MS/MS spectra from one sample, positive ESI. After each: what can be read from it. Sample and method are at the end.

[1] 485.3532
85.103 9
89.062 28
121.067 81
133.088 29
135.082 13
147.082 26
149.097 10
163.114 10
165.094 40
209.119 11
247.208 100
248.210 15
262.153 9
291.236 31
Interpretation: By mass alone: 149.097 C10H13O+, 135.082 C9H11O+. Eluted at 7.7 min.

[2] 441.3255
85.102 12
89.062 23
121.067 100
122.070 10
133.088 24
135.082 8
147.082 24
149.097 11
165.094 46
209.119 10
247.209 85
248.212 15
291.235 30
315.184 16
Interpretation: By mass alone: 149.097 C10H13O+, 85.102 C6H13+. Eluted at 7.6 min.

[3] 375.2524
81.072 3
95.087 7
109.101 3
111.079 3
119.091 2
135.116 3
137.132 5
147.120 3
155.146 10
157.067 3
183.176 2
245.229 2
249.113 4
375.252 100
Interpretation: By mass alone: 137.132 C10H17+, 109.101 C8H13+, 95.087 C7H11+. Eluted at 7.5 min.

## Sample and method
Source given for the study: food metagenome
MS platform: maXis
Preparation in this study: Ethanol extraction of food samples; C18 reversed-phase UHPLC, Bruker maXis Impact QTOF, positive-mode data-dependent LC-MS/MS.
Food description: coconut vanilla panna cotta
Method: C18 RP-UHPLC, positive mode LC-MS/MS, Bruker maXis Impact
Extract: ethanol
Dataset: GFOP - Food - Plate22 grain complex
